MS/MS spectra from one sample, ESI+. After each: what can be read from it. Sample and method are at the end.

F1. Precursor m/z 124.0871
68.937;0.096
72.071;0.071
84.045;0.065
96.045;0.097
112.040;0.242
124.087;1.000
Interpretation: Ion formula probably C6H10N3+. This scan alone may not settle the call. RT = 9.6 min

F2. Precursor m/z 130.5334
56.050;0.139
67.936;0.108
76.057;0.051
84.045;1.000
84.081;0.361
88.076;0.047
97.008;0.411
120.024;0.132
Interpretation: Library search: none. No confident formula. RT = 9.6 min

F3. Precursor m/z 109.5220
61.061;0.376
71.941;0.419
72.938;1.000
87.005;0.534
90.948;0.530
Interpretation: Reads as inorganic or metal-containing ion. RT = 9.6 min

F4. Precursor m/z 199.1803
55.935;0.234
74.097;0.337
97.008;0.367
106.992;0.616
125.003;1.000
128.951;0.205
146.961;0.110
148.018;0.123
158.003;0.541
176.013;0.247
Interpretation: Ion formula probably C11H23N2O+. Much of the strong signal is not assigned to this ion. RT = 9.6 min

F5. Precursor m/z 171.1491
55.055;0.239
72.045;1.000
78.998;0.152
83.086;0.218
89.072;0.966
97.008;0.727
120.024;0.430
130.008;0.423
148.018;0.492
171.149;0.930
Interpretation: Peaks explained: 89.072 C3H9N2O+, 72.045 C3H6NO+. Ion C9H19N2O+, likely [M+H]+ of C9H18N2O; structure open. RT = 9.6 min.
Possible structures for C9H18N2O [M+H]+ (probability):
0.43 3-Cyclohexyl-1,1-dimethylurea, CN(C)C(=O)NC1CCCCC1
0.57 none of these

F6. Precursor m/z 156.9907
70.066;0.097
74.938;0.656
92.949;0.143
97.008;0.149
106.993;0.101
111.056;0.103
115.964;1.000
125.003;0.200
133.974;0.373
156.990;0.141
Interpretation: Reads as inorganic or metal-containing ion. This scan alone may not settle the call. RT = 9.7 min

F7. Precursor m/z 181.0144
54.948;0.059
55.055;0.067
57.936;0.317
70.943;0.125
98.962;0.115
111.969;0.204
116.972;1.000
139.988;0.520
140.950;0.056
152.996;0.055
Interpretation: Reads as inorganic or metal-containing ion. RT = 9.7 min

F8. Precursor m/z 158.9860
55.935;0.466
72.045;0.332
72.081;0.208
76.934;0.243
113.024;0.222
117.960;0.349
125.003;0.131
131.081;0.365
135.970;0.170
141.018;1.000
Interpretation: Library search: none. No confident formula. RT = 9.7 min

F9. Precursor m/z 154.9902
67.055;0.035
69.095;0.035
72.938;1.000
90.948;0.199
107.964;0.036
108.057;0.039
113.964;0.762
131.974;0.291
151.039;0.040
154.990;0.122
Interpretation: Reads as inorganic or metal-containing ion. RT = 9.7 min

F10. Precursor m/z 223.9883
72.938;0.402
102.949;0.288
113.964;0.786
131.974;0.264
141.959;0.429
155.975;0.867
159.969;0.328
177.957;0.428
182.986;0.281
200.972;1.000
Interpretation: Reads as inorganic or metal-containing ion. RT = 9.8 min

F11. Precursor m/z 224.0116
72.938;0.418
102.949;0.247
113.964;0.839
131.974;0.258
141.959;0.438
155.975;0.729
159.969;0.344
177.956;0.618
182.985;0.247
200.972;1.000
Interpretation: Reads as inorganic or metal-containing ion. RT = 9.8 min

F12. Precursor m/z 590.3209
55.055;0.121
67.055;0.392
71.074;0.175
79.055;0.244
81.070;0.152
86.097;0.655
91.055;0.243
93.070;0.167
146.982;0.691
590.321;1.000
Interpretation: Fragment formulas: 146.982 C2H5NaO4P+, 86.097 C5H12N+, 79.055 C6H7+, 67.055 C5H7+. A weak lead: LPC 22:6, C30H50NO7P, [M+Na]+. RT = 9.9 min

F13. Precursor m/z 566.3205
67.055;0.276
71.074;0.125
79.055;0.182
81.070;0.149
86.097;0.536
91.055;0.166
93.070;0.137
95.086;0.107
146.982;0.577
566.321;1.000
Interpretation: A weak lead: LPC 20:4, C28H50NO7P, [M+Na]+. RT = 9.9 min

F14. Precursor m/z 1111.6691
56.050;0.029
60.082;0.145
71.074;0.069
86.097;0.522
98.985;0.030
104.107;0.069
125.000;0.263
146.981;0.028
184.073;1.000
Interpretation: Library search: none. No confident formula. Small ions: 104.107 C5H14NO+, 86.097 C5H12N+, 60.082 C3H10N+. RT = 9.9 min

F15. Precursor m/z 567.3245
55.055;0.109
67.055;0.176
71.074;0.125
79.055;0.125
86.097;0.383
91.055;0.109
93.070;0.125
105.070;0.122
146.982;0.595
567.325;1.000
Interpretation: A weak lead: LPC 20:4, C28H50NO7P, [M+Na]+. What was isolated is the M+1 isotope of that ion. RT = 9.9 min

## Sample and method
Species: Mus musculus
MS platform: Q Exactive
Preparation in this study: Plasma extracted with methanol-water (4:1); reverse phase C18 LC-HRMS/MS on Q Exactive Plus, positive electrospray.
Method: C18 positive, Q Exactive Plus
Extract: methanol-water (4:1)
Health: healthy
Strain: C57Bl/6j
Treatment: prebiotic
Material: blood plasma
Data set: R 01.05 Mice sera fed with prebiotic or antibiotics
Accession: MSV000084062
